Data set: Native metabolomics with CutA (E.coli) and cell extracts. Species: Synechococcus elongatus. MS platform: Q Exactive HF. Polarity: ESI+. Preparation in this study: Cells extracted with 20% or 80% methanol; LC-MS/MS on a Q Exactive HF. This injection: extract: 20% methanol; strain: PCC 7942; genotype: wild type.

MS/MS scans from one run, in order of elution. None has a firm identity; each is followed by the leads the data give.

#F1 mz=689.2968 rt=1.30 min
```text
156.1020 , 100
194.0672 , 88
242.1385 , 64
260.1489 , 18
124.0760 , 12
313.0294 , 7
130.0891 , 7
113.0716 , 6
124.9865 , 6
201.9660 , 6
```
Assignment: Fragments with one fitting formula: 156.1020 C8H14NO2+, 124.0760 C7H10NO+.

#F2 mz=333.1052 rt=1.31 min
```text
204.0632 , 100 <C9H11NNaO3+>
152.0319 , 68 <C5H7NNaO3+>
315.0955 , 30 <C14H16N2NaO5+ loss of H2O>
333.1051 , 20 <C14H18N2NaO6+ precursor>
170.0427 , 18 <C5H9NNaO4+>
288.0842 , 13 <C13H15NNaO5+ loss of CH3NO>
297.0841 , 10
94.9423 , 5
```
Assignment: Tentatively Glutamyltyrosine, NC(CCC(=O)NC(Cc1ccc(O)cc1)C(=O)O)C(=O)O or a related isomer (C14H18N2O6, [M+Na]+). Likely class: Carboxylic acids and derivatives.
Chance of each structure for C14H18N2O6 [M+Na]+: 0.13 Glutamyltyrosine, NC(CCC(=O)NC(Cc1ccc(O)cc1)C(=O)O)C(=O)O | 0.06 NC(CCC(=O)OC(=O)C(N)Cc1ccc(O)cc1)C(=O)O | 0.81 other

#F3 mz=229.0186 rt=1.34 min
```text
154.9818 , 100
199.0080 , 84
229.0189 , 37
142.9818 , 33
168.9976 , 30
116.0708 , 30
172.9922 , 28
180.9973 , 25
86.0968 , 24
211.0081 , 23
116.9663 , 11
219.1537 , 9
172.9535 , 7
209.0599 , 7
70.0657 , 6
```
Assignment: Precursor loses H2O to 211.0081, CH2O to 199.0080, C2H4O2 to 168.9976.
